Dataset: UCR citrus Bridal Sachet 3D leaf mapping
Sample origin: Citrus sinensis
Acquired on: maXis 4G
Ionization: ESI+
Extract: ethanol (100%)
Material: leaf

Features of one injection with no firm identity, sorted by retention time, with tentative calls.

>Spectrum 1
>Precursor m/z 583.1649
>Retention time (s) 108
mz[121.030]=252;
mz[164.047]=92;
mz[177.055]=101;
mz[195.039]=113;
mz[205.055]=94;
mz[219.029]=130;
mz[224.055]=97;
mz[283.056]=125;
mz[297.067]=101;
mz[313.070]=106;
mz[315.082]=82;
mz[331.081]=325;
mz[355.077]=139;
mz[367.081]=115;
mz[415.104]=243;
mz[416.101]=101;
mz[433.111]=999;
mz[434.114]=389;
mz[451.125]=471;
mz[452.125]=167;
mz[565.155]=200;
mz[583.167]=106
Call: Ion formula probably C26H31O15+.
Fragment ions: m/z 177.055 C10H9O3+; m/z 219.029 C11H7O5+; m/z 313.070 C17H13O6+; m/z 331.081 C17H15O7+; m/z 355.077 C19H15O7+; m/z 433.111 C21H21O10+ (loss of C5H10O5); m/z 451.125 C21H23O11+ (loss of C5H8O4); m/z 565.155 C26H29O14+ (loss of H2O); m/z 583.167 C26H31O15+ precursor

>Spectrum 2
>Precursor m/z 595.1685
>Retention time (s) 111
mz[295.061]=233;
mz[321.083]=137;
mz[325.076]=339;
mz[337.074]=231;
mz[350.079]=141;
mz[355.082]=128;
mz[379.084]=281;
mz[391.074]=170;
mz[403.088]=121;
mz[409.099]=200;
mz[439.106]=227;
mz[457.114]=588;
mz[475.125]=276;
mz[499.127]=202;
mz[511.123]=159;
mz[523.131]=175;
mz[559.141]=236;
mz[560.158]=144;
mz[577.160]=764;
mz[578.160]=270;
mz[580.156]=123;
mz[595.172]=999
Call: Neutral losses: H2O to 577.160. Candidate ion formulas, none certain: C31H28N2NaO9+, score 0.16.

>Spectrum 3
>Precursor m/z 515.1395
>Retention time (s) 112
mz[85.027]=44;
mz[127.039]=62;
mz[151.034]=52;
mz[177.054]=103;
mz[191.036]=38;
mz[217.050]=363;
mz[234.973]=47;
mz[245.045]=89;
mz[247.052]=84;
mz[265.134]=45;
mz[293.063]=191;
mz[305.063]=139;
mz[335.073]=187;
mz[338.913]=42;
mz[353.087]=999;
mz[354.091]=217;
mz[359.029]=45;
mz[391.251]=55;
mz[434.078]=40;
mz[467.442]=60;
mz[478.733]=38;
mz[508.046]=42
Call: Ion formula C22H27O14+; adduct and structure open. This scan alone may not settle the call.
Fragment ions: m/z 85.027 C4H5O2+; m/z 127.039 C6H7O3+; m/z 177.054 C10H9O3+; m/z 217.050 C12H9O4+; m/z 245.045 C13H9O5+; m/z 293.063 C14H13O7+; m/z 305.063 C15H13O7+; m/z 335.073 C16H15O8+ (loss of C6H12O6); m/z 353.087 C16H17O9+ (loss of C6H10O5)

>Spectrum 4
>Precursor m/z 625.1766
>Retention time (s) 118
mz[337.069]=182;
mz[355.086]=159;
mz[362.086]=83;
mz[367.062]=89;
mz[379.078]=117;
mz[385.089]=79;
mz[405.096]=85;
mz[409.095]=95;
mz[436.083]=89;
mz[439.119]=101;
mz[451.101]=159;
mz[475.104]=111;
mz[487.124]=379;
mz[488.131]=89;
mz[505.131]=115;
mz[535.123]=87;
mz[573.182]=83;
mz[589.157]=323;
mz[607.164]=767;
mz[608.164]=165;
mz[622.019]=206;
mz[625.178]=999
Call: Ion formula probably C28H33O16+.
Fragment ions: m/z 337.069 C19H13O6+; m/z 355.086 C12H19O12+; m/z 367.062 C16H15O10+; m/z 385.089 C20H17O8+; m/z 409.095 C15H21O13+; m/z 439.119 C20H23O11+ (loss of C8H10O5); m/z 505.131 C24H25O12+ (loss of C4H8O4); m/z 589.157 C28H29O14+ (loss of 2 H2O); m/z 607.164 C28H31O15+ (loss of H2O); m/z 625.178 C28H33O16+ precursor

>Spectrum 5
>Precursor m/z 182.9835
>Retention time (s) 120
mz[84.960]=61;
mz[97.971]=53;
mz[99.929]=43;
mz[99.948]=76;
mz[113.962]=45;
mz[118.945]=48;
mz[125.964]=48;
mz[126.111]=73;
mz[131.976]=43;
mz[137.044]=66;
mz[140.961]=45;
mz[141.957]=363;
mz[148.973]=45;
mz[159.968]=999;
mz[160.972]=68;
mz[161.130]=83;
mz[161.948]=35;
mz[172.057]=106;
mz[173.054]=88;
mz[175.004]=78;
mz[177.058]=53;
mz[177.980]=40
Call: Likely inorganic or metal-containing ion.

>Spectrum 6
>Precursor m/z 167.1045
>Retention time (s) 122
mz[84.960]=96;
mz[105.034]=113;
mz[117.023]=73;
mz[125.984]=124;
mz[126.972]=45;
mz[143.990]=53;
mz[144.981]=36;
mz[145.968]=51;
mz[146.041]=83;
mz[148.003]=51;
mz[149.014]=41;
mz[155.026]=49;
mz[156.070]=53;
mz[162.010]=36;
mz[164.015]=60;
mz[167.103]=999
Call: Ion formula probably C6H11N6+. This scan alone may not settle the call.

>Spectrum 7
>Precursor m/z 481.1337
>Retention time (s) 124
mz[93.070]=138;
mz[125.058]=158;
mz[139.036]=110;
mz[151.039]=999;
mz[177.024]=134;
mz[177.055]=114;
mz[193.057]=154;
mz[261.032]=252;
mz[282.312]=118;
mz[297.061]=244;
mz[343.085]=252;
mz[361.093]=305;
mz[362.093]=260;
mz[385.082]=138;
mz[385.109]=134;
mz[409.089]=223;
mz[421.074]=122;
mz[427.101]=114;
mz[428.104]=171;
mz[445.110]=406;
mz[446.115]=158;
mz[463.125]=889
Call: Ion formula probably C22H25O12+. Another ion of the same compound would help confirm this.
Fragment ions: m/z 93.070 C7H9+; m/z 125.058 C7H9O2+; m/z 151.039 C8H7O3+; m/z 177.055 C10H9O3+; m/z 297.061 C13H13O8+ (loss of C9H12O4); m/z 343.085 C11H19O12+ (loss of C11H6); m/z 361.093 C18H17O8+ (loss of C4H8O4); m/z 385.109 C17H21O10+ (loss of C5H4O2); m/z 409.089 C22H17O8+ (loss of H8O4); m/z 421.074 C19H17O11+ (loss of C3H8O); m/z 427.101 C22H19O9+ (loss of 3 H2O); m/z 445.110 C22H21O10+ (loss of 2 H2O); m/z 463.125 C22H23O11+ (loss of H2O)

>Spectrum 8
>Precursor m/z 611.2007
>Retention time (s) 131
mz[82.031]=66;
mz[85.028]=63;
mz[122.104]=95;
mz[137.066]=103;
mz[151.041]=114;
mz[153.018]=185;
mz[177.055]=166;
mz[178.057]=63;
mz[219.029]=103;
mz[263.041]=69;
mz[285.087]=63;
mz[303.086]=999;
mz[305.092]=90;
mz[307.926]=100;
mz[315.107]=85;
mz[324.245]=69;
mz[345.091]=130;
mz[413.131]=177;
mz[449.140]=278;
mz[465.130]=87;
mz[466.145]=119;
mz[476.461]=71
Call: Likely Hesperidin, COc1ccc(C2CC(=O)c3c(O)cc(OC4OC(COC5OC(C)C(O)C(O)C5O)C(O)C(O)C4O)cc3O2)cc1O or a close isomer (C28H34O15, [M+H]+).
Fragment ions: m/z 85.028 C4H5O2+; m/z 153.018 C7H5O4+; m/z 177.055 C10H9O3+; m/z 219.029 C11H7O5+; m/z 263.041 C9H11O9+; m/z 303.086 C16H15O6+; m/z 315.107 C14H19O8+; m/z 413.131 C15H25O13+ (loss of C13H10O2); m/z 449.140 C22H25O10+ (loss of C6H10O5)
Structure candidates for C28H34O15 [M+H]+, most likely first: Hesperidin, COc1ccc(C2CC(=O)c3c(O)cc(OC4OC(COC5OC(C)C(O)C(O)C5O)C(O)C(O)C4O)cc3O2)cc1O (21%); Clematin, COc1cc(C2CC(=O)c3c(O)cc(OC4OC(COC5OC(C)C(O)C(O)C5O)C(O)C(O)C4O)cc3O2)ccc1O (9%); COc1ccc(C2CC(=O)c3c(O)cc(OC4OC(C)C(O)C(O)C4OC4OC(CO)C(O)C(O)C4O)cc3O2)cc1O (6%); COc1cc(O)cc(C2CC(=O)c3c(O)cc(OC4OC(CO)C(O)C(O)C4OC4OC(C)C(O)C(O)C4O)cc3O2)c1 (4%); COc1ccc(C2CC(=O)c3c(O)cc(OC4OC(CO)C(OC5OC(C)C(O)C(O)C5O)C(O)C4O)cc3O2)cc1O (4%); something else (56%)

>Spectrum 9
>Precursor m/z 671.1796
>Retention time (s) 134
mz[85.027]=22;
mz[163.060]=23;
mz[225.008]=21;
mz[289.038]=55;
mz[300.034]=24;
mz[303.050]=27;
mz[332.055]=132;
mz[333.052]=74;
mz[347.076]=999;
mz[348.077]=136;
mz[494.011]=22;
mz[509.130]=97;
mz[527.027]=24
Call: C29H35O18+; most likely C29H34O18 as [M+H]+. No structure assigned. Likely class: Flavonoids.
Fragment ions: m/z 289.038 C7H13O12+; m/z 347.076 C17H15O8+
Structure candidates for C29H34O18 [M+H]+, most likely first: COc1cc(-c2oc3cc(O)c(OC)c(O)c3c(=O)c2OC2OC(COC3OC(CO)C(O)C(O)C3O)C(O)C(O)C2O)ccc1O (8%); Limocitrin 3-O-sophoroside, COc1cc(-c2oc3c(OC)c(O)cc(O)c3c(=O)c2OC2OC(CO)C(O)C(O)C2OC2OC(CO)C(O)C(O)C2O)ccc1O (3%); COc1cc(-c2oc3c(OC)c(O)cc(O)c3c(=O)c2OC2OC(COC3OC(CO)C(O)C(O)C3O)C(O)C(O)C2O)ccc1O (in silico) (3%); something else (86%)

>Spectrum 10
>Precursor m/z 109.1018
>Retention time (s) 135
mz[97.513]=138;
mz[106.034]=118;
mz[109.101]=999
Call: Ion formula C8H13+; adduct and structure open. This scan alone may not settle the call.

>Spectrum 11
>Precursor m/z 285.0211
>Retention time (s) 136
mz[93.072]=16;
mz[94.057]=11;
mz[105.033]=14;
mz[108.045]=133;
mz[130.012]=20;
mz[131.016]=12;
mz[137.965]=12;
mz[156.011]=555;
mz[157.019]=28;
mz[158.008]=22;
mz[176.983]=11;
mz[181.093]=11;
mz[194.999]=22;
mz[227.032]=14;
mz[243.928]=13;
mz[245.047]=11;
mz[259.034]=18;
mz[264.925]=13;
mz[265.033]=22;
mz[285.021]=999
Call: Likely Sulfachloropyridazine, Nc1ccc(S(=O)(=O)Nc2ccc(Cl)nn2)cc1 (C10H9ClN4O2S, [M+H]+).
Fragment ions: m/z 108.045 C6H6NO+ (loss of C4H4ClN3OS); m/z 156.011 C6H6NO2S+ (loss of C4H4ClN3); m/z 285.021 C10H10ClN4O2S+ precursor
Structure candidates for C10H9ClN4O2S [M+H]+, most likely first: Sulfachloropyridazine, Nc1ccc(S(=O)(=O)Nc2ccc(Cl)nn2)cc1 (88%); Sulfaclozine, Nc1ccc(S(=O)(=O)Nc2cncc(Cl)n2)cc1 (4%); something else (8%)

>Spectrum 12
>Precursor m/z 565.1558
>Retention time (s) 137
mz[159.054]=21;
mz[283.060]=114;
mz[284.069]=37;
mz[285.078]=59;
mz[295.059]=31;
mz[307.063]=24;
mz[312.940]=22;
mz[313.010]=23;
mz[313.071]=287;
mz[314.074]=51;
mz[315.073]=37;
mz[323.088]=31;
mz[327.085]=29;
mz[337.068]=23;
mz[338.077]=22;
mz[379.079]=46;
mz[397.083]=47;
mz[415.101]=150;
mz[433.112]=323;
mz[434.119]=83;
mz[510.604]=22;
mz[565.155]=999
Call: [M+H]+ of C26H28O14; a weak lead is O=c1cc(-c2ccc(O)cc2)oc2c(C3OC(CO)C(O)C(O)C3OC3OC(CO)C(O)C3O)c(O)cc(O)c12 or something close to it.
Fragment ions: m/z 283.060 C16H11O5+; m/z 295.059 C17H11O5+; m/z 307.063 C11H15O10+; m/z 313.071 C17H13O6+; m/z 323.088 C19H15O5+; m/z 327.085 C18H15O6+; m/z 337.068 C19H13O6+; m/z 415.101 C21H19O9+ (loss of C5H10O5); m/z 433.112 C21H21O10+ (loss of C5H8O4); m/z 565.155 C26H29O14+ precursor
Structure candidates for C26H28O14 [M+H]+, most likely first: Isovitexin 2''-O-arabinoside, O=c1cc(-c2ccc(O)cc2)oc2cc(O)c(C3OC(CO)C(O)C(O)C3OC3OCC(O)C(O)C3O)c(O)c12 (10%); O=c1cc(-c2ccc(O)cc2)oc2c(C3OC(CO)C(O)C(O)C3OC3OCC(O)C(O)C3O)c(O)cc(O)c12 (6%); O=c1cc(-c2ccc(O)cc2)oc2c(C3OC(CO)C(O)C(O)C3OC3OC(CO)C(O)C3O)c(O)cc(O)c12 (4%); something else (80%)

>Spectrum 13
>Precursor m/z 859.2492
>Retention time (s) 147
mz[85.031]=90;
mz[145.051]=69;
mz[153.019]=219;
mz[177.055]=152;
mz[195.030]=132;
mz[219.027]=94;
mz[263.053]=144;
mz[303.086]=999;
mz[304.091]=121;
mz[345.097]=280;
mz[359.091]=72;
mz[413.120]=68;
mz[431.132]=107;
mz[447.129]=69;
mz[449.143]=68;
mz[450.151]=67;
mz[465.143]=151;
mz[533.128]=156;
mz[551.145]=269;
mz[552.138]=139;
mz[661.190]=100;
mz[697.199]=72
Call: C37H47O23+; most likely C37H46O23 as [M+H]+. No structure assigned. Likely class: Flavonoids.
Fragment ions: m/z 153.019 C7H5O4+; m/z 177.055 C10H9O3+; m/z 195.030 C9H7O5+; m/z 219.027 C11H7O5+; m/z 263.053 C13H11O6+; m/z 303.086 C16H15O6+; m/z 345.097 C18H17O7+; m/z 359.091 C22H15O5+; m/z 413.120 C22H21O8+; m/z 431.132 C22H23O9+; m/z 449.143 C22H25O10+; m/z 551.145 C18H31O19+

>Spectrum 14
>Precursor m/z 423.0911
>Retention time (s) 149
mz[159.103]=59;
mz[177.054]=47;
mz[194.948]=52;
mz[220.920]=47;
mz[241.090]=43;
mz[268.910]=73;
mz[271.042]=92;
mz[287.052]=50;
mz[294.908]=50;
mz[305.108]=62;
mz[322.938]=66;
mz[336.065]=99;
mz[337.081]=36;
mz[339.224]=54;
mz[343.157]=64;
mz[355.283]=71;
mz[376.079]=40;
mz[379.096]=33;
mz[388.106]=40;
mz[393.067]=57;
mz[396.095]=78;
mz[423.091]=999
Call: Ion formula probably C17H20NaO11+. This scan alone may not settle the call.

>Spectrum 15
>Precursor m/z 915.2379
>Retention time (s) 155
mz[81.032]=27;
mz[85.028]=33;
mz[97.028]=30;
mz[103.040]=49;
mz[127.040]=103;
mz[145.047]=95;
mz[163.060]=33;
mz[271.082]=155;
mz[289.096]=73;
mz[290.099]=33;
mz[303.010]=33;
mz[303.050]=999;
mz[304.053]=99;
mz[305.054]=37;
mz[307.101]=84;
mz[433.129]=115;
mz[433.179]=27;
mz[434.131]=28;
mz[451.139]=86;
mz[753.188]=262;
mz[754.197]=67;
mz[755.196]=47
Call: C39H47O25+; most likely C39H46O25 as [M+H]+. No structure assigned.
Fragment ions: m/z 271.082 C12H15O7+; m/z 303.050 C15H11O7+; m/z 307.101 C12H19O9+; m/z 755.196 C33H39O20+ (loss of C6H8O5)

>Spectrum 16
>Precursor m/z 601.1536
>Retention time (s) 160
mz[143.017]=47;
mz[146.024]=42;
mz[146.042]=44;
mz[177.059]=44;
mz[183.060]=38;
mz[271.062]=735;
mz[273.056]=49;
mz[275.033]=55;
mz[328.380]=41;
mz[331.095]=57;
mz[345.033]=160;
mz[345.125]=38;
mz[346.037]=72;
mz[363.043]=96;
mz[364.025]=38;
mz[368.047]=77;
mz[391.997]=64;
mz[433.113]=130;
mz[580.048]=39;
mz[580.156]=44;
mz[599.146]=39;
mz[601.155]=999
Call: Ion formula probably C27H30NaO14+.

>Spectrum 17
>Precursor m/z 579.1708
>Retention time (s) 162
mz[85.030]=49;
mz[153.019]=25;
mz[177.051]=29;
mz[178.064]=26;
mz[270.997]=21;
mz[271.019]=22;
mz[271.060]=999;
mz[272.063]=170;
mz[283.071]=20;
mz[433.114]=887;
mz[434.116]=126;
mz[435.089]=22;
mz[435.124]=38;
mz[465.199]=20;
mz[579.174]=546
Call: [M+H]+ of C27H30O14; a weak lead is Isorhoifolin, CC1OC(OCC2OC(Oc3cc(O)c4c(=O)cc(-c5ccc(O)cc5)oc4c3)C(O)C(O)C2O)C(O)C(O)C1O or something close to it.
Fragment ions: m/z 271.060 C15H11O5+; m/z 433.114 C21H21O10+ (loss of C6H10O4); m/z 579.174 C27H31O14+ precursor
Structure candidates for C27H30O14 [M+H]+, most likely first: Isorhoifolin, CC1OC(OCC2OC(Oc3cc(O)c4c(=O)cc(-c5ccc(O)cc5)oc4c3)C(O)C(O)C2O)C(O)C(O)C1O (67%); something else (33%)

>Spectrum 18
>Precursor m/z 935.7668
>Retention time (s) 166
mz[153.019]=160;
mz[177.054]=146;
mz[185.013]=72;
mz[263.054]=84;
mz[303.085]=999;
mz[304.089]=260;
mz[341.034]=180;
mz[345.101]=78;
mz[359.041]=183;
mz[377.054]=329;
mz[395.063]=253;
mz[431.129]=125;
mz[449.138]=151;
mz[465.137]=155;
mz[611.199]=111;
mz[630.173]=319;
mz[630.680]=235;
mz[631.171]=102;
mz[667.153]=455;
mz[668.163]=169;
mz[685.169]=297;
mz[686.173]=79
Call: No annotation.

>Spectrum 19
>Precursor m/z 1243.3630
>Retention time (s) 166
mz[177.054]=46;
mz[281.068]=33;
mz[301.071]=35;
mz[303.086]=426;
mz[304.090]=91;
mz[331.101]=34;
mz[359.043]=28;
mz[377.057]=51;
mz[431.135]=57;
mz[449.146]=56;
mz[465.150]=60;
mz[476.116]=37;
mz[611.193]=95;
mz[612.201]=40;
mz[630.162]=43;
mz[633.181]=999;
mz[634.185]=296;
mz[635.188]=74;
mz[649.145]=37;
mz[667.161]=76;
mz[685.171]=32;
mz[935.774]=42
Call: Ion formula C56H68NaO30+; adduct and structure open. Much of the strong signal is not assigned to this ion.

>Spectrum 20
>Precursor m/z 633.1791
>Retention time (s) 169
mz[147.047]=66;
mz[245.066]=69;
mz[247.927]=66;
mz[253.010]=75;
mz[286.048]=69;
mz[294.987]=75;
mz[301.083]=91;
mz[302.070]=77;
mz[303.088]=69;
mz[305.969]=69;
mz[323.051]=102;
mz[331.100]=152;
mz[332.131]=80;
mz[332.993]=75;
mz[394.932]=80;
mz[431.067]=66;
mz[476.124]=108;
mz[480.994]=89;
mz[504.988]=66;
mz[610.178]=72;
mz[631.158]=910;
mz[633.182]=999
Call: Ion formula probably C28H34NaO15+.

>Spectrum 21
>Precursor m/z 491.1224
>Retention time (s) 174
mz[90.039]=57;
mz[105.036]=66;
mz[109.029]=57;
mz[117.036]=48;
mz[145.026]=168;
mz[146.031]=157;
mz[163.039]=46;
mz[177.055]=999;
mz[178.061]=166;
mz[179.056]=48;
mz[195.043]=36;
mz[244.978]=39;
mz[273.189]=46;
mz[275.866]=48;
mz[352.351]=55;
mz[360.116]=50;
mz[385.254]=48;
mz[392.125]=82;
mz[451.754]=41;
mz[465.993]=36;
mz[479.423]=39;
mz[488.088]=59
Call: Ion formula probably C23H23O12+. This scan alone may not settle the call.
Fragment ions: m/z 109.029 C6H5O2+; m/z 163.039 C9H7O3+; m/z 177.055 C10H9O3+

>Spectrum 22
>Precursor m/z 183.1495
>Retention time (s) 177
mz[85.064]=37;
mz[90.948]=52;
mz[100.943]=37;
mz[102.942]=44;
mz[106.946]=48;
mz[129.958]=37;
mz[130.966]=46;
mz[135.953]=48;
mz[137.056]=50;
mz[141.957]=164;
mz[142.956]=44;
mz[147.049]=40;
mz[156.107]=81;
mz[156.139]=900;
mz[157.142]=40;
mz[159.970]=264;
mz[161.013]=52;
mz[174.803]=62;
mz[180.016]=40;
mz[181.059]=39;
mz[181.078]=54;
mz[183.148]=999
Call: C10H19N2O+; most likely C10H18N2O as [M+H]+. No structure assigned. This scan alone may not settle the call.
Fragment ions: m/z 85.064 C5H9O+ (loss of C5H10N2); m/z 156.139 C9H18NO+ (loss of HCN); m/z 183.148 C10H19N2O+ precursor
